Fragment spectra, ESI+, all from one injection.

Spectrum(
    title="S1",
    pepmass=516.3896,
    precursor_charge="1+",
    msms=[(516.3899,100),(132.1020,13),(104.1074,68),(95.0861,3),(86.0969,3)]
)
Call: Tentatively LDGCC 18:1, CCCCCCCCC=CCCCCCCCC(=O)OCC(O)COC(OCC[N+](C)(C)C)C(=O)[O-] or a related isomer (C28H53NO7, [M+H]+). A better scan would help confirm this. Confidence 0.59. Observed at 10.4 min.
Structure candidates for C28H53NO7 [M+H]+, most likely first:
  LDGCC 18:1, CCCCCCCCC=CCCCCCCCC(=O)OCC(O)COC(OCC[N+](C)(C)C)C(=O)[O-], p=59%
  not listed, p=41%
Assigned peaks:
  m/z 516.3899 precursor
  m/z 132.1020 C6H14NO2+
  m/z 104.1074 C5H14NO+
  m/z 95.0861 C7H11+
  m/z 86.0969 C5H12N+

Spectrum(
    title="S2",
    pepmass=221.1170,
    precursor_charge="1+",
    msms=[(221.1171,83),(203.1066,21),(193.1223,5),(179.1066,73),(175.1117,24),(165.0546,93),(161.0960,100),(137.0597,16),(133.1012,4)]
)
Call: Likely formula C13H16O3 ([M+H]+, ion C13H17O3+). Confidence 0.82. Observed at 10.3 min.
Structure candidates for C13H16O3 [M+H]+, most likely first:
  CC(=O)C=CC12OC1(C)C=CC(=O)C2(C)C, p=29%
  7-tert-butyl-1-oxaspiro[4.5]deca-6,9-diene-2,8-dione, CC(C)(C)C1=CC2(C=CC1=O)CCC(=O)O2, p=5%
  not listed, p=66%
Assigned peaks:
  m/z 221.1171 precursor
  m/z 203.1066 C13H15O2+ (loss of H2O)
  m/z 193.1223 C12H17O2+ (loss of CO)
  m/z 179.1066 C11H15O2+ (loss of C2H2O)
  m/z 175.1117 C12H15O+ (loss of CH2O2)
  m/z 165.0546 C9H9O3+ (loss of C4H8)
  m/z 161.0960 C11H13O+ (loss of C2H4O2)
  m/z 137.0597 C8H9O2+ (loss of C5H8O)
  m/z 133.1012 C10H13+ (loss of C3H4O3)

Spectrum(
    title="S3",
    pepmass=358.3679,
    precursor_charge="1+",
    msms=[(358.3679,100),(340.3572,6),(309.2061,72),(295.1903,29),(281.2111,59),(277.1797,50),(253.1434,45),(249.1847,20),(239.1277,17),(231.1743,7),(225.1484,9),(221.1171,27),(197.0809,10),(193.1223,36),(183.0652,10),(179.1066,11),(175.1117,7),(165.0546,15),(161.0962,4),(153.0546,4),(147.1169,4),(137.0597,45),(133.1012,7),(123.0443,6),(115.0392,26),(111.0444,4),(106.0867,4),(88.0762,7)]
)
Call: Likely formula C22H44O2 ([M+NH4]+, ion C22H48NO2+). Some main peaks are unassigned, so the spectrum may be mixed. Observed at 10.6 min.

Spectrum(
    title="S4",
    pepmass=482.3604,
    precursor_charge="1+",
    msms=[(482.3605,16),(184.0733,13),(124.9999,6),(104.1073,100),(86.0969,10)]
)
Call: Likely the lipid LPC O-16:0 (C24H52NO6P, [M+H]+). Confidence 0.84. Observed at 10.4 min.
Assigned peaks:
  m/z 482.3605 precursor
  m/z 184.0733 C5H15NO4P+
  m/z 124.9999 C2H6O4P+
  m/z 104.1073 C5H14NO+
  m/z 86.0969 C5H12N+

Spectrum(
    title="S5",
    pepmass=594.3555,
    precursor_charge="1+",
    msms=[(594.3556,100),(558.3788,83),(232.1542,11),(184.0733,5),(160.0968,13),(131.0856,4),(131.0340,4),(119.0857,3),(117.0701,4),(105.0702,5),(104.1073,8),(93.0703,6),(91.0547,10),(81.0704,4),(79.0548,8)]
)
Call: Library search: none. Formula: undetermined. Fragments with one fitting formula: 160.0968 C7H14NO3+, 105.0702 C8H9+, 104.1073 C5H14NO+, 93.0703 C7H9+, 91.0547 C7H7+, 79.0548 C6H7+. Observed at 10.5 min.

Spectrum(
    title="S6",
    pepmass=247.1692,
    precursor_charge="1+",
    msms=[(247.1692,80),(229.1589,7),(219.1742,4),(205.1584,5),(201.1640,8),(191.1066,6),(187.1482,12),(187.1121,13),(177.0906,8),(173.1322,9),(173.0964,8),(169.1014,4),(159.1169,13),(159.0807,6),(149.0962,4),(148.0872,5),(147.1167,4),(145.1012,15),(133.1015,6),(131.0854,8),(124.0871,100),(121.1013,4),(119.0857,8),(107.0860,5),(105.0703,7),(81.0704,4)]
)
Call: The ion is C16H23O2+. Observed at 10.3 min.

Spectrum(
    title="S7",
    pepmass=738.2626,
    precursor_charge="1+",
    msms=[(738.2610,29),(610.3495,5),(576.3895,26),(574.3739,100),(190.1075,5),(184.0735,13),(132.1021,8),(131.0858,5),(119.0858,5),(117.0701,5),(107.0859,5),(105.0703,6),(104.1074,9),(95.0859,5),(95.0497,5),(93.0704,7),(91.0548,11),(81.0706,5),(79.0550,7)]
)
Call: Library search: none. Formula: undetermined. Fragments with one fitting formula: 132.1021 C6H14NO2+, 105.0703 C8H9+, 104.1074 C5H14NO+, 93.0704 C7H9+, 91.0548 C7H7+. Observed at 10.4 min.

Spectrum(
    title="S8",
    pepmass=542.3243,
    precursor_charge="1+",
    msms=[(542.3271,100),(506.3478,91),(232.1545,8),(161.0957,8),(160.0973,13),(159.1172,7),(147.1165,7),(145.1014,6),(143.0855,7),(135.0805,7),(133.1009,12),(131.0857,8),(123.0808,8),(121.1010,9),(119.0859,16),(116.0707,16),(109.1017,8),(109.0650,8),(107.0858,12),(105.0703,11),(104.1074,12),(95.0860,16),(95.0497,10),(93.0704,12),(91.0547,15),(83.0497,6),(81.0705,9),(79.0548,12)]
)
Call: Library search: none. Formula: undetermined. Fragments with one fitting formula: 160.0973 C7H14NO3+, 159.1172 C12H15+, 145.1014 C11H13+, 143.0855 C11H11+, 135.0805 C9H11O+, 131.0857 C10H11+, 123.0808 C8H11O+, 121.1010 C9H13+, 119.0859 C9H11+, 116.0707 C5H10NO2+, 109.1017 C8H13+, 109.0650 C7H9O+, 107.0858 C8H11+, 105.0703 C8H9+, 104.1074 C5H14NO+, 95.0860 C7H11+, 95.0497 C6H7O+, 93.0704 C7H9+, 91.0547 C7H7+, 83.0497 C5H7O+, 81.0705 C6H9+, 79.0548 C6H7+. Observed at 10.3 min.

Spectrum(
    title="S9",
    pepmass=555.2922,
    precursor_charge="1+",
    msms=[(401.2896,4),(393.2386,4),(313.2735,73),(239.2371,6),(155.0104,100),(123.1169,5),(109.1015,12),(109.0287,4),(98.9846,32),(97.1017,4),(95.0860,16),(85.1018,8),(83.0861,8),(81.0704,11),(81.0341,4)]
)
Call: Likely the lipid LPI 16:0 (C25H49O12P, [M+H-H2O]+). Confidence 0.81. Observed at 10.2 min.
Assigned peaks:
  m/z 239.2371 C16H31O+
  m/z 155.0104 C3H8O5P+
  m/z 123.1169 C9H15+
  m/z 109.1015 C8H13+
  m/z 109.0287 C6H5O2+
  m/z 98.9846 H4O4P+
  m/z 97.1017 C7H13+
  m/z 95.0860 C7H11+
  m/z 85.1018 C6H13+
  m/z 83.0861 C6H11+
  m/z 81.0704 C6H9+
  m/z 81.0341 C5H5O+

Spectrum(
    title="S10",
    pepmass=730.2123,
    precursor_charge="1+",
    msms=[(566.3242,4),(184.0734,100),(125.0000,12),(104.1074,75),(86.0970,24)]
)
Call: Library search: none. Formula: undetermined. Fragments with one fitting formula: 104.1074 C5H14NO+, 86.0970 C5H12N+. Observed at 10.2 min.

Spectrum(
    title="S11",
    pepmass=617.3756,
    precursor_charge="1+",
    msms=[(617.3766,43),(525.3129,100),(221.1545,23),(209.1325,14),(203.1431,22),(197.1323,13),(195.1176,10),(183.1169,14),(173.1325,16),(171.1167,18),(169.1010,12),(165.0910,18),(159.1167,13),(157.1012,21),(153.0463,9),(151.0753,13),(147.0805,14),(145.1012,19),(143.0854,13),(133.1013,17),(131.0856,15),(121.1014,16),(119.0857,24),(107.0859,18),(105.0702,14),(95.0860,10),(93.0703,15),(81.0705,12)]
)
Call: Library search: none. Formula: undetermined. Fragments with one fitting formula: 173.1325 C13H17+, 157.1012 C12H13+, 147.0805 C10H11O+, 145.1012 C11H13+, 143.0854 C11H11+, 133.1013 C10H13+, 131.0856 C10H11+, 121.1014 C9H13+, 119.0857 C9H11+, 107.0859 C8H11+, 105.0702 C8H9+, 95.0860 C7H11+, 93.0703 C7H9+, 81.0705 C6H9+. Observed at 10.4 min.

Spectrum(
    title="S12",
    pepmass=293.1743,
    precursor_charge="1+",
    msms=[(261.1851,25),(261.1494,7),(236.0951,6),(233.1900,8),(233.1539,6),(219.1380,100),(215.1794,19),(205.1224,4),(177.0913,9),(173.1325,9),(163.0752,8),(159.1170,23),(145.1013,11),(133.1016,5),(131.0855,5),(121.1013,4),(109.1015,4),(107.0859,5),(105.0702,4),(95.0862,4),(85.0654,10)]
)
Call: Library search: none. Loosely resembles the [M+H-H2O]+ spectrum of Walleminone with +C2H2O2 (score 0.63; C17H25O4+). Ranked ion formulas (unconfirmed): C17H25O4+, score 0.79. If C17H25O4+: fragments: 261.1494 C16H21O3+, 233.1539 C15H21O2+, 219.1380 C14H19O2+, 215.1794 C16H23+, 205.1224 C13H17O2+, 177.0913 C11H13O2+, 173.1325 C13H17+, 163.0752 C10H11O2+, 159.1170 C12H15+, 145.1013 C11H13+, 133.1016 C10H13+, 131.0855 C10H11+, 121.1013 C9H13+, 109.1015 C8H13+, 107.0859 C8H11+, 105.0702 C8H9+, 95.0862 C7H11+, 85.0654 C5H9O+. Observed at 10.5 min.

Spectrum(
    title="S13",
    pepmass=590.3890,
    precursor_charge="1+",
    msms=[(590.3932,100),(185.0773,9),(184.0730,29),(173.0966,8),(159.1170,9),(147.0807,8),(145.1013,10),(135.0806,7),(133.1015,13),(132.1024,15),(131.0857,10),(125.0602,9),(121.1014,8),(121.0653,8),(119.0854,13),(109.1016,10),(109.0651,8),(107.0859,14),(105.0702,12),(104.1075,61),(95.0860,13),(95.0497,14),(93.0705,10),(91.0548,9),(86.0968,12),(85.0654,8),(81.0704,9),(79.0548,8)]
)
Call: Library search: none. Formula: undetermined. Fragments with one fitting formula: 159.1170 C12H15+, 145.1013 C11H13+, 135.0806 C9H11O+, 133.1015 C10H13+, 132.1024 C6H14NO2+, 131.0857 C10H11+, 125.0602 C7H9O2+, 121.1014 C9H13+, 121.0653 C8H9O+, 119.0854 C9H11+, 109.1016 C8H13+, 109.0651 C7H9O+, 107.0859 C8H11+, 105.0702 C8H9+, 104.1075 C5H14NO+, 95.0860 C7H11+, 95.0497 C6H7O+, 93.0705 C7H9+, 91.0548 C7H7+, 86.0968 C5H12N+, 85.0654 C5H9O+, 81.0704 C6H9+, 79.0548 C6H7+. Observed at 10.3 min.

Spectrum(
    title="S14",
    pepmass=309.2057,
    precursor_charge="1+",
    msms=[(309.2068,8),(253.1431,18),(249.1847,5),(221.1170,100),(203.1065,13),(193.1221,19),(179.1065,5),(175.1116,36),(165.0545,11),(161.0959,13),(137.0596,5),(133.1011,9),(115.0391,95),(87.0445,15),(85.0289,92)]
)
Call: Likely formula C18H28O4 ([M+H]+, ion C18H29O4+). Confidence 0.84. Observed at 10.3 min.
Assigned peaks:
  m/z 309.2068 precursor
  m/z 249.1847 C16H25O2+ (loss of C2H4O2)
  m/z 221.1170 C13H17O3+ (loss of C5H12O)
  m/z 193.1221 C12H17O2+
  m/z 179.1065 C11H15O2+
  m/z 175.1116 C12H15O+
  m/z 165.0545 C9H9O3+
  m/z 161.0959 C11H13O+
  m/z 137.0596 C8H9O2+
  m/z 133.1011 C10H13+
  m/z 115.0391 C5H7O3+
  m/z 87.0445 C4H7O2+
  m/z 85.0289 C4H5O2+

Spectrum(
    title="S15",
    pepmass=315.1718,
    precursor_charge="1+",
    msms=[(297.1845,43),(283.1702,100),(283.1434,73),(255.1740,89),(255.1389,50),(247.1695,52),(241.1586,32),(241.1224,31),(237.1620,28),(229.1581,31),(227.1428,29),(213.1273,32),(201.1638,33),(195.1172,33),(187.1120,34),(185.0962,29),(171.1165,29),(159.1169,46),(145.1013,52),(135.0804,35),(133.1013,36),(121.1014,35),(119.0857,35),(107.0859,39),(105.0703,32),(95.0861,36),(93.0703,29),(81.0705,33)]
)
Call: Tentative composition C18H28KO2+. This ion alone may not settle the call. Confidence 0.52. Observed at 10.3 min.
Assigned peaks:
  m/z 247.1695 C16H23O2+ (loss of C2H5K)
  m/z 201.1638 C15H21+
  m/z 187.1120 C13H15O+
  m/z 171.1165 C13H15+
  m/z 159.1169 C12H15+
  m/z 145.1013 C11H13+
  m/z 135.0804 C9H11O+
  m/z 133.1013 C10H13+
  m/z 121.1014 C9H13+
  m/z 119.0857 C9H11+
  m/z 107.0859 C8H11+
  m/z 105.0703 C8H9+
  m/z 95.0861 C7H11+
  m/z 93.0703 C7H9+
  m/z 81.0705 C6H9+

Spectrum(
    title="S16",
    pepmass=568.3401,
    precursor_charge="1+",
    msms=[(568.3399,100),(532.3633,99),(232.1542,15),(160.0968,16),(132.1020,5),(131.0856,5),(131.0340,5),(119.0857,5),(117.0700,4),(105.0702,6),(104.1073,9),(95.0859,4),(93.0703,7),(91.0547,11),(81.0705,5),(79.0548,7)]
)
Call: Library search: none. Formula: undetermined. Fragments with one fitting formula: 160.0968 C7H14NO3+, 132.1020 C6H14NO2+, 105.0702 C8H9+, 104.1073 C5H14NO+, 93.0703 C7H9+, 91.0547 C7H7+, 79.0548 C6H7+. Observed at 10.4 min.

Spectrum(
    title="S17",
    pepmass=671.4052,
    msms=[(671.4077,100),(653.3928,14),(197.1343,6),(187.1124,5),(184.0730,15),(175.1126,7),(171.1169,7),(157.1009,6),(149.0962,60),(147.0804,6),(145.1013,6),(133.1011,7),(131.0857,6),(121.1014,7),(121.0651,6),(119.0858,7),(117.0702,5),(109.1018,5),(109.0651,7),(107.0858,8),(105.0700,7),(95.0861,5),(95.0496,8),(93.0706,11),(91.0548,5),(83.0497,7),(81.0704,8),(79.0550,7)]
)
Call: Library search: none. Ranked ion formulas (unconfirmed): C41H55N2O6+, score 0.64. Top candidate: [M+H]+ of C41H54N2O6. If C41H55N2O6+: fragments: 187.1124 C13H15O+, 175.1126 C12H15O+, 171.1169 C13H15+, 157.1009 C12H13+, 149.0962 C10H13O+, 147.0804 C10H11O+, 145.1013 C11H13+, 133.1011 C10H13+, 131.0857 C10H11+, 121.1014 C9H13+, 121.0651 C8H9O+, 119.0858 C9H11+, 117.0702 C9H9+, 109.1018 C8H13+, 109.0651 C7H9O+, 107.0858 C8H11+, 105.0700 C8H9+, 95.0861 C7H11+, 95.0496 C6H7O+, 93.0706 C7H9+, 91.0548 C7H7+, 83.0497 C5H7O+, 81.0704 C6H9+, 79.0550 C6H7+. Observed at 10.2 min.

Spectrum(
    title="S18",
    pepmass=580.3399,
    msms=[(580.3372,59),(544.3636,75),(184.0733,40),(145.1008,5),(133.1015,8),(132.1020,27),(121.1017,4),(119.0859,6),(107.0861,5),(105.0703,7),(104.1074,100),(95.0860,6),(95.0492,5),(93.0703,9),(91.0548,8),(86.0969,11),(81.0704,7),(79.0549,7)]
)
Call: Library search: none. Formula: undetermined. Fragments with one fitting formula: 133.1015 C10H13+, 132.1020 C6H14NO2+, 119.0859 C9H11+, 105.0703 C8H9+, 104.1074 C5H14NO+, 95.0860 C7H11+, 93.0703 C7H9+, 91.0548 C7H7+, 86.0969 C5H12N+, 81.0704 C6H9+, 79.0549 C6H7+. Observed at 10.3 min.

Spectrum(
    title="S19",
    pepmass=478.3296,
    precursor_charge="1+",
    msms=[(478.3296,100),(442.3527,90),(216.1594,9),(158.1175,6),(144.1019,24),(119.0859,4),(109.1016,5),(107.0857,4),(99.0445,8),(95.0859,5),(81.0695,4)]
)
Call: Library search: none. Formula: undetermined. Fragments with one fitting formula: 158.1175 C8H16NO2+, 144.1019 C7H14NO2+, 109.1016 C8H13+, 99.0445 C5H7O2+, 95.0859 C7H11+. Observed at 10.6 min.

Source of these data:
Source given for the study: environmental samples
Acquired on: Q Exactive
Setting: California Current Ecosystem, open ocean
Extract: solid-phase extraction, PPL cartridge
Material: seawater dissolved organic matter
Project: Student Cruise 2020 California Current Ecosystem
